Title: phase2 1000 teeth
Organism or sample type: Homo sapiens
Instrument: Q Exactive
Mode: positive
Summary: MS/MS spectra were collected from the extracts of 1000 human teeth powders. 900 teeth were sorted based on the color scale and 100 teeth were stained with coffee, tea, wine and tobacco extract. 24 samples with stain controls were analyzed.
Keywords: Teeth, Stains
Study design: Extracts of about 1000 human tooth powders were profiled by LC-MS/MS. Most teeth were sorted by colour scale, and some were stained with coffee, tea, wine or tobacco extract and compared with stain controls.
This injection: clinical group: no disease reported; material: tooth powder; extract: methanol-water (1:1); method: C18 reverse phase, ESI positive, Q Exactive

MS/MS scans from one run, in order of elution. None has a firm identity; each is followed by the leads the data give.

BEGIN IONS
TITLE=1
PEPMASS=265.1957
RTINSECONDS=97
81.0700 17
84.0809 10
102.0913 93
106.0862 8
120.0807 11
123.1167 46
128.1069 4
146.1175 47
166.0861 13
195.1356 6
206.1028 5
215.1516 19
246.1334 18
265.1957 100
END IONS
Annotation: Fragments with one fitting formula: 146.1175 C7H16NO2+, 106.0862 C4H12NO2+, 102.0913 C5H12NO+, 81.0700 C6H9+. Formula: undetermined. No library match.

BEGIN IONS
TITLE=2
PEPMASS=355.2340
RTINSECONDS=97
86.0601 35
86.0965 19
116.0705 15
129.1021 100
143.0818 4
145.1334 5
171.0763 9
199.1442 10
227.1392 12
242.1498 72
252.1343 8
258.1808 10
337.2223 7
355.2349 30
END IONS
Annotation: Likely formula C17H30N4O4 ([M+H]+, ion C17H31N4O4+). Class: Carboxylic acids and derivatives.
Annotated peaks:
  86.0601: C4H8NO+
  86.0965: C5H12N+
  116.0705: C5H10NO2+
  129.1021: C6H13N2O+
  143.0818: C6H11N2O2+
  145.1334: C7H17N2O+
  171.0763: C7H11N2O3+ (C10H20N2O lost)
  199.1442: C10H19N2O2+ (C7H12N2O2 lost)
  227.1392: C11H19N2O3+ (C6H12N2O lost)
  242.1498: C11H20N3O3+ (C6H11NO lost)
  252.1343: C12H18N3O3+ (C5H13NO lost)
  258.1808: C12H24N3O3+ (C5H7NO lost)
  337.2223: C17H29N4O3+ (H2O lost)
  355.2349: C17H31N4O4+ precursor

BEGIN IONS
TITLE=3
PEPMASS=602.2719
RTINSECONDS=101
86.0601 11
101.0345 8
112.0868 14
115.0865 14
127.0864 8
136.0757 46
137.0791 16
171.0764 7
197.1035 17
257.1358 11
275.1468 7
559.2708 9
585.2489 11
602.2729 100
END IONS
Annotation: Best ion formula, uncertain: C27H37N8O8+. The selected precursor is its M+1 isotope peak.

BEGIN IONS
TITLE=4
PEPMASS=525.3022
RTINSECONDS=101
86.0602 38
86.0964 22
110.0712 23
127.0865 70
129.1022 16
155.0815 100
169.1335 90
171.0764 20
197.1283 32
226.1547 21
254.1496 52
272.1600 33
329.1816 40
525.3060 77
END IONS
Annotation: Likely formula C24H40N6O7 ([M+H]+, ion C24H41N6O7+). Class: Polypeptides.
Candidates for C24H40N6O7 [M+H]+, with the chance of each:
  21% CC(C)C(NC(=O)C1CCCN1)C(=O)NCC(=O)N1CCCC1C(=O)NC(C(=O)NCC(=O)O)C(C)C (in silico)
  79% something else
Annotated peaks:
  86.0602: C4H8NO+
  86.0964: C5H12N+
  110.0712: C5H8N3+
  127.0865: C6H11N2O+
  129.1022: C6H13N2O+
  155.0815: C7H11N2O2+
  169.1335: C9H17N2O+
  171.0764: C7H11N2O3+
  197.1283: C10H17N2O2+
  226.1547: C11H20N3O2+
  254.1496: C12H20N3O3+
  272.1600: C12H22N3O4+
  329.1816: C14H25N4O5+ (C10H16N2O2 lost)
  525.3060: C24H41N6O7+ precursor

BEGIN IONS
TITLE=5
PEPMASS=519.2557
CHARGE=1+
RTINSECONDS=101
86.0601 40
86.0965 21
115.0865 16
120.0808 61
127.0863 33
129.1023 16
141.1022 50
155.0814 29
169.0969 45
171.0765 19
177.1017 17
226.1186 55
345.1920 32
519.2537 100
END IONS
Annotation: Likely formula C24H34N6O7 ([M+H]+, ion C24H35N6O7+).
Candidates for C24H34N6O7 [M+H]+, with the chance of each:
  18% CC(NC(=O)C1CCCN1)C(=O)NCC(=O)NC(Cc1ccccc1)C(=O)NC(C)C(=O)NCC(=O)O (in silico)
  82% something else
Annotated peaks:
  86.0601: C4H8NO+
  86.0965: C5H12N+
  115.0865: C5H11N2O+
  120.0808: C8H10N+
  127.0863: C6H11N2O+
  129.1023: C6H13N2O+
  141.1022: C7H13N2O+
  155.0814: C7H11N2O2+
  169.0969: C8H13N2O2+
  171.0765: C7H11N2O3+
  177.1017: C10H13N2O+
  226.1186: C10H16N3O3+
  519.2537: C24H35N6O7+ precursor

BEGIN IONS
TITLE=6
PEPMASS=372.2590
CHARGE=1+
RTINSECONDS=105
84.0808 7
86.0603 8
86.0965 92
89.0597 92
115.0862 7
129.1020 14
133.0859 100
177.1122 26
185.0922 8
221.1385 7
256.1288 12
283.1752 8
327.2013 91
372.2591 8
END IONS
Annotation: Best ion formula, uncertain: C16H38NO8+.
Annotated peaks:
  89.0597: C4H9O2+
  133.0859: C6H13O3+
  177.1122: C8H17O4+ (C8H21NO4 lost)
  283.1752: C12H27O7+ (C4H11NO lost)
  327.2013: C14H31O8+ (C2H7N lost)
  372.2591: C16H38NO8+ precursor

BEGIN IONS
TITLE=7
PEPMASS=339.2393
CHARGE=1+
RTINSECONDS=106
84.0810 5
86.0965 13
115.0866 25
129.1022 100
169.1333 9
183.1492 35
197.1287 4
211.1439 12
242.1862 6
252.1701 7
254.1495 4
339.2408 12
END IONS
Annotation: Formula candidates: C17H31N4O3+ (score 0.71, explains 100%). The first would be C17H30N4O3 as [M+H]+. Assuming C17H31N4O3+: assigned ions: 252.1701 C13H22N3O2+, 242.1862 C12H24N3O2+, 211.1439 C11H19N2O2+, 197.1287 C10H17N2O2+, 183.1492 C10H19N2O+, 169.1333 C9H17N2O+, 129.1022 C6H13N2O+, 115.0866 C5H11N2O+, 86.0965 C5H12N+, 84.0810 C5H10N+. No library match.

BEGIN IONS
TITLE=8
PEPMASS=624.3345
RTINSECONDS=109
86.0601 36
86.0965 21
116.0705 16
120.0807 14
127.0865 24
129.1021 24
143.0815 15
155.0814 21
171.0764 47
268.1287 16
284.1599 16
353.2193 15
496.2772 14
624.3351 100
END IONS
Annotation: Fragments with one fitting formula: 171.0764 C7H11N2O3+, 155.0814 C7H11N2O2+, 143.0815 C6H11N2O2+, 129.1021 C6H13N2O+, 127.0865 C6H11N2O+, 120.0807 C8H10N+, 116.0705 C5H10NO2+, 86.0965 C5H12N+, 86.0601 C4H8NO+. Possible markers: 120.0807 (phenylalanine immonium), 86.0965 (leucine or isoleucine immonium). Formula: undetermined. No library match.

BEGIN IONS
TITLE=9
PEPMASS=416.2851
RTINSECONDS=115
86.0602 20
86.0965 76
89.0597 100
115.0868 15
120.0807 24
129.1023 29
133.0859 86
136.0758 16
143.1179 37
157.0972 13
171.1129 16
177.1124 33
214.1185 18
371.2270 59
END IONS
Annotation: Best ion formula, uncertain: C18H42NO9+. A better scan would help confirm this.
Annotated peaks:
  89.0597: C4H9O2+
  133.0859: C6H13O3+
  177.1124: C8H17O4+
  371.2270: C16H35O9+ (C2H7N lost)

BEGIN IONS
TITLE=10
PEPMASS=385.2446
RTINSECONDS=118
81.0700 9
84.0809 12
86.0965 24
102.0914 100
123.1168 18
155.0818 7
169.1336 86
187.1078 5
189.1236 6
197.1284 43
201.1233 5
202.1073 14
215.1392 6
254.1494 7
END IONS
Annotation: Likely formula C18H32N4O5 ([M+H]+, ion C18H33N4O5+). A better scan would help confirm this.
Annotated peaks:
  81.0700: C6H9+
  84.0809: C5H10N+
  86.0965: C5H12N+
  102.0914: C5H12NO+
  123.1168: C9H15+
  155.0818: C7H11N2O2+
  169.1336: C9H17N2O+
  187.1078: C8H15N2O3+ (C10H18N2O2 lost)
  189.1236: C8H17N2O3+ (C10H16N2O2 lost)
  197.1284: C10H17N2O2+ (C8H16N2O3 lost)
  201.1233: C9H17N2O3+ (C9H16N2O2 lost)
  202.1073: C9H16NO4+ (C9H17N3O lost)
  215.1392: C10H19N2O3+ (C8H14N2O2 lost)
  254.1494: C12H20N3O3+ (C6H13NO2 lost)

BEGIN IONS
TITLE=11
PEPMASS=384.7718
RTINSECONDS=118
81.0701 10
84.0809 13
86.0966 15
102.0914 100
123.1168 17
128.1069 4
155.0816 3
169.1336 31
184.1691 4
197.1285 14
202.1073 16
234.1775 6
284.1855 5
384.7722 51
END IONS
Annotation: Fragments with one fitting formula: 169.1336 C9H17N2O+, 123.1168 C9H15+, 102.0914 C5H12NO+, 86.0966 C5H12N+, 84.0809 C5H10N+, 81.0701 C6H9+. Possible markers: 86.0966 (leucine or isoleucine immonium). Formula: undetermined. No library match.

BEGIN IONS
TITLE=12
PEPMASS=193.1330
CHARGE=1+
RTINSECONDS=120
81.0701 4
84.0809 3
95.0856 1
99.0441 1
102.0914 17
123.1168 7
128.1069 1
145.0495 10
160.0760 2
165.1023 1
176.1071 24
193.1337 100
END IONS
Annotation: Best ion formula, uncertain: C11H17N2O+.
Annotated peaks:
  81.0701: C6H9+ (C5H8N2O lost)
  84.0809: C5H10N+ (C6H7NO lost)
  102.0914: C5H12NO+ (C6H5N lost)
  123.1168: C9H15+ (C2H2N2O lost)
  165.1023: C9H13N2O+ (C2H4 lost)
  176.1071: C11H14NO+ (NH3 lost)
  193.1337: C11H17N2O+ precursor

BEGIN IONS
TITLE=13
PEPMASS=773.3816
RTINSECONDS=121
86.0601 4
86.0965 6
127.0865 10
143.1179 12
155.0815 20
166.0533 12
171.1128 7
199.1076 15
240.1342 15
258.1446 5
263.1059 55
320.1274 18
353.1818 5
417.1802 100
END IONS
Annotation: Fragments with one fitting formula: 171.1128 C8H15N2O2+, 155.0815 C7H11N2O2+, 143.1179 C7H15N2O+, 127.0865 C6H11N2O+, 86.0965 C5H12N+. Formula: undetermined. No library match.

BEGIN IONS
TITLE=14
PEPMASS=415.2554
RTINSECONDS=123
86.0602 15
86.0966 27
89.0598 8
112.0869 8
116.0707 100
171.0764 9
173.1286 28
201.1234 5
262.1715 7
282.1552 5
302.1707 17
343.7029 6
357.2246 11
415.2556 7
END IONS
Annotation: Likely formula C19H34N4O6 ([M+H]+, ion C19H35N4O6+).
Annotated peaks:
  86.0602: C4H8NO+
  86.0966: C5H12N+
  89.0598: C4H9O2+
  112.0869: C5H10N3+
  116.0707: C5H10NO2+
  171.0764: C7H11N2O3+
  173.1286: C8H17N2O2+
  201.1234: C9H17N2O3+
  302.1707: C13H24N3O5+ (C6H11NO lost)
  357.2246: C17H31N3O5+•
  415.2556: C19H35N4O6+ precursor

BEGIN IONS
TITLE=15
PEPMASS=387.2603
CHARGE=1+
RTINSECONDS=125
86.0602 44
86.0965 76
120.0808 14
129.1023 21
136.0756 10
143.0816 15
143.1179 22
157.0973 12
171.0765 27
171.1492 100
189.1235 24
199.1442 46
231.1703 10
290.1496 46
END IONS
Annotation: Likely formula C18H34N4O5 ([M+H]+, ion C18H35N4O5+).
Annotated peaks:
  86.0602: C4H8NO+
  86.0965: C5H12N+
  120.0808: C8H10N+
  129.1023: C6H13N2O+
  136.0756: C8H10NO+
  143.0816: C6H11N2O2+
  143.1179: C7H15N2O+
  157.0973: C7H13N2O2+
  171.0765: C7H11N2O3+
  171.1492: C9H19N2O+
  189.1235: C8H17N2O3+ (C10H18N2O2 lost)
  199.1442: C10H19N2O2+ (C8H16N2O3 lost)
  231.1703: C11H23N2O3+ (C7H12N2O2 lost)

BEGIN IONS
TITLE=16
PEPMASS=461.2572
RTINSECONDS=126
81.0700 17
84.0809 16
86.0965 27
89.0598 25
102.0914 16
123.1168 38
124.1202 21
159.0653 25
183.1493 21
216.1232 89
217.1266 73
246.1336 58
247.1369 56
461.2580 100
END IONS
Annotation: Likely formula C22H37NO9 ([M+H]+, ion C22H38NO9+). The selected precursor is its M+1 isotope peak.

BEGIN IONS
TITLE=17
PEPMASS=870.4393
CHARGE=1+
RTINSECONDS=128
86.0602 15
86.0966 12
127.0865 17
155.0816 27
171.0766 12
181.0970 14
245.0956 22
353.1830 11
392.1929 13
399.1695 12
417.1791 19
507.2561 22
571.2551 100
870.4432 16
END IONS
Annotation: Fragments with one fitting formula: 171.0766 C7H11N2O3+, 155.0816 C7H11N2O2+, 127.0865 C6H11N2O+, 86.0966 C5H12N+, 86.0602 C4H8NO+. Formula: undetermined. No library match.

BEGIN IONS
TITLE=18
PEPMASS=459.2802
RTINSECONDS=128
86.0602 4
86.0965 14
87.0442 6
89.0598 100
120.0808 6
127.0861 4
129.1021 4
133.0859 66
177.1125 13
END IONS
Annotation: Fragments with one fitting formula: 133.0859 C6H13O3+, 120.0808 C8H10N+, 89.0598 C4H9O2+, 87.0442 C4H7O2+, 86.0965 C5H12N+. Possible markers: 133.0859 (polyethylene glycol unit), 89.0598 (polyethylene glycol unit). Formula candidates: C21H39N4O7+ (score 0.16, explains 98%). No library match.

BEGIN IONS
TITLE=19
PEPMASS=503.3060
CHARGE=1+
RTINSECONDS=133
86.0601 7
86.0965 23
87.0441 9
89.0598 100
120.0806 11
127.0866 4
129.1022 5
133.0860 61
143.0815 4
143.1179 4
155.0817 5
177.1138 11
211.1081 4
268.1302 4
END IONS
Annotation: Fragments with one fitting formula: 133.0860 C6H13O3+, 120.0806 C8H10N+, 89.0598 C4H9O2+, 87.0441 C4H7O2+, 86.0965 C5H12N+, 86.0601 C4H8NO+. Possible markers: 133.0860 (polyethylene glycol unit), 89.0598 (polyethylene glycol unit), 86.0965 (leucine or isoleucine immonium). Formula candidates: C23H43N4O8+ (score 0.16, explains 100%). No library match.

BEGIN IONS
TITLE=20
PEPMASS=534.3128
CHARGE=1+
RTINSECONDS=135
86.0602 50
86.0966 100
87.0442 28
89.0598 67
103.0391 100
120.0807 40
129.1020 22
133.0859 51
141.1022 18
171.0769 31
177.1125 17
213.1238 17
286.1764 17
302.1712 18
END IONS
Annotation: Best ion formula, uncertain: C22H48NO13+.
Annotated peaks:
  87.0442: C4H7O2+
  89.0598: C4H9O2+
  103.0391: C4H7O3+
  133.0859: C6H13O3+
  177.1125: C8H17O4+

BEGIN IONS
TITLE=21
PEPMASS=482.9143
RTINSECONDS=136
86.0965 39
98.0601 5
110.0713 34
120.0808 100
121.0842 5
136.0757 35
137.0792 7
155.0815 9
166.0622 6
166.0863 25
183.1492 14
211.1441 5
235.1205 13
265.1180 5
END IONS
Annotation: Fragments with one fitting formula: 155.0815 C7H11N2O2+, 136.0757 C8H10NO+, 120.0808 C8H10N+, 110.0713 C5H8N3+, 98.0601 C5H8NO+, 86.0965 C5H12N+. Possible markers: 136.0757 (tyrosine immonium), 120.0808 (phenylalanine immonium), 110.0713 (histidine immonium). Formula: undetermined. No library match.

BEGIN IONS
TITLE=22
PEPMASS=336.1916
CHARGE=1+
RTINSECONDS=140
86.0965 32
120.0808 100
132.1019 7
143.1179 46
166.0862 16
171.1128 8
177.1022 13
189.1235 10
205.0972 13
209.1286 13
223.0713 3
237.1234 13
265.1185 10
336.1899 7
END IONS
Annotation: [M+H]+ of C17H25N3O4; a weak lead is Gly-Leu-Phe, CC(C)CC(NC(=O)CN)C(=O)NC(Cc1ccccc1)C(=O)O or something close to it.
Candidates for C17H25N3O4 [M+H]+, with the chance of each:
  29% Gly-Leu-Phe, CC(C)CC(NC(=O)CN)C(=O)NC(Cc1ccccc1)C(=O)O
  5% Gly-Phe-Leu, CC(C)CC(NC(=O)C(Cc1ccccc1)NC(=O)CN)C(=O)O
  5% Gly-Phe-Ile, CCC(C)C(NC(=O)C(Cc1ccccc1)NC(=O)CN)C(=O)O
  5% Gly-Ile-Phe, CCC(C)C(NC(=O)CN)C(=O)NC(Cc1ccccc1)C(=O)O
  56% something else
Annotated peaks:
  86.0965: C5H12N+
  120.0808: C8H10N+
  132.1019: C6H14NO2+
  143.1179: C7H15N2O+ (C10H11NO3 lost)
  166.0862: C9H12NO2+ (C8H14N2O2 lost)
  171.1128: C8H15N2O2+ (C9H11NO2 lost)
  177.1022: C10H13N2O+ (C7H13NO3 lost)
  189.1235: C8H17N2O3+ (C9H9NO lost)
  205.0972: C11H13N2O2+ (C6H13NO2 lost)
  209.1286: C11H17N2O2+ (C6H9NO2 lost)
  237.1234: C12H17N2O3+ (C5H9NO lost)
  265.1185: C13H17N2O4+ (C4H9N lost)
  336.1899: C17H26N3O4+ precursor

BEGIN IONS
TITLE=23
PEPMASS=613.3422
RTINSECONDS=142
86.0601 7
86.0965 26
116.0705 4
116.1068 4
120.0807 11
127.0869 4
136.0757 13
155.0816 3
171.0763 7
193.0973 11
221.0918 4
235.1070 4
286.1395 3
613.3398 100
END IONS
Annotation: Fragments with one fitting formula: 171.0763 C7H11N2O3+, 155.0816 C7H11N2O2+, 136.0757 C8H10NO+, 127.0869 C6H11N2O+, 120.0807 C8H10N+, 116.1068 C6H14NO+, 116.0705 C5H10NO2+, 86.0965 C5H12N+, 86.0601 C4H8NO+. Possible markers: 136.0757 (tyrosine immonium), 120.0807 (phenylalanine immonium), 86.0965 (leucine or isoleucine immonium). Formula: undetermined. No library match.

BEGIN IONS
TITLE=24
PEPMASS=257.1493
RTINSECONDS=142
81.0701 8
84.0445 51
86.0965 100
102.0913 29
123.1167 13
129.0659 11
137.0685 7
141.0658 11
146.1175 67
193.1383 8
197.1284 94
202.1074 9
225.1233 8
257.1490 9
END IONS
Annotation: Likely formula C12H20N2O4 ([M+H]+, ion C12H21N2O4+).
Candidates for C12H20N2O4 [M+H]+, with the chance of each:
  18% Pyroglutamylleucine methyl ester, COC(=O)C(CC(C)C)NC(=O)C1CCC(=O)N1
  82% something else
Annotated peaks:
  81.0701: C6H9+ (C6H12N2O4 lost)
  84.0445: C4H6NO+ (C8H15NO3 lost)
  86.0965: C5H12N+ (C7H9NO4 lost)
  102.0913: C5H12NO+ (C7H9NO3 lost)
  123.1167: C9H15+ (C3H6N2O4 lost)
  129.0659: C5H9N2O2+ (C7H12O2 lost)
  141.0658: C6H9N2O2+ (C6H12O2 lost)
  146.1175: C7H16NO2+ (C5H5NO2 lost)
  197.1284: C10H17N2O2+ (C2H4O2 lost)
  202.1074: C9H16NO4+ (C3H5N lost)
  225.1233: C11H17N2O3+ (CH4O lost)
  257.1490: C12H21N2O4+ precursor

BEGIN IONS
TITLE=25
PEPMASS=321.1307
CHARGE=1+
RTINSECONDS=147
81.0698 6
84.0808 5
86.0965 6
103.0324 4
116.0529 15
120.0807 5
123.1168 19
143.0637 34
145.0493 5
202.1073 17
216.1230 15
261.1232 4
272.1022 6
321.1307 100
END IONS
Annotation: Fragments with one fitting formula: 123.1168 C9H15+, 120.0807 C8H10N+, 86.0965 C5H12N+, 84.0808 C5H10N+, 81.0698 C6H9+. Possible markers: 86.0965 (leucine or isoleucine immonium). Formula: undetermined. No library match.

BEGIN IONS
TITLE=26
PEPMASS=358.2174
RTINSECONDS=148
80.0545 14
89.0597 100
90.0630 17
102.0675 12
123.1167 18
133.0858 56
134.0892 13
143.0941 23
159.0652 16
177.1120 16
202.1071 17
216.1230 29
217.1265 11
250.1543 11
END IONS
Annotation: Fragments with one fitting formula: 133.0858 C6H13O3+, 123.1167 C9H15+, 89.0597 C4H9O2+. Possible markers: 133.0858 (polyethylene glycol unit), 89.0597 (polyethylene glycol unit). Formula: undetermined. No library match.

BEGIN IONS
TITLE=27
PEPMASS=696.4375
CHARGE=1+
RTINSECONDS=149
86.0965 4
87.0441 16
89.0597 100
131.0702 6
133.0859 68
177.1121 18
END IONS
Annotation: [M+NH4]+ of C30H62O16, probably HO-PEG15-OH, OCCOCCOCCOCCOCCOCCOCCOCCOCCOCCOCCOCCOCCOCCOCCO.
Candidates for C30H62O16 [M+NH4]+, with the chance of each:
  89% HO-PEG15-OH, OCCOCCOCCOCCOCCOCCOCCOCCOCCOCCOCCOCCOCCOCCOCCO
  11% something else
Annotated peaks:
  87.0441: C4H7O2+
  89.0597: C4H9O2+ (piece *CCOCCO)
  131.0702: C6H11O3+
  133.0859: C6H13O3+ (piece *CCOCCOCCO)
  177.1121: C8H17O4+ (piece *CCOCCOCCOCCO)

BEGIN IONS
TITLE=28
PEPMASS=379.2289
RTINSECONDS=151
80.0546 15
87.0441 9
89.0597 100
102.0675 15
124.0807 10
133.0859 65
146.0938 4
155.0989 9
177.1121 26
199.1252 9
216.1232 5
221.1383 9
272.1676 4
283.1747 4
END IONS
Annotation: Fragments with one fitting formula: 133.0859 C6H13O3+, 89.0597 C4H9O2+, 87.0441 C4H7O2+. Possible markers: 133.0859 (polyethylene glycol unit), 89.0597 (polyethylene glycol unit). Formula: undetermined. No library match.

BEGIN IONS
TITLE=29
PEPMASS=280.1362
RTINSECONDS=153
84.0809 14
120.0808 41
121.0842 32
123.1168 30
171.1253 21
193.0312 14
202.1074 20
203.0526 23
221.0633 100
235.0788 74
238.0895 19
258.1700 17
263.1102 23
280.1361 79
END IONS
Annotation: Precursor loses NH3 to 263.1102, C3H6 to 238.0895, C2H7N to 235.0788, C3H9N to 221.0633. Formula candidates: C15H22NO2S+ (score 0.87, explains 72%). The first would be C15H21NO2S as [M+H]+. Assuming C15H22NO2S+: main product ions: 263.1102 C15H19O2S+, 238.0895 C12H16NO2S+, 235.0788 C13H15O2S+, 221.0633 C12H13O2S+, 203.0526 C12H11OS+, 193.0312 C10H9O2S+, 123.1168 C9H15+, 120.0808 C8H10N+, 84.0809 C5H10N+. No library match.
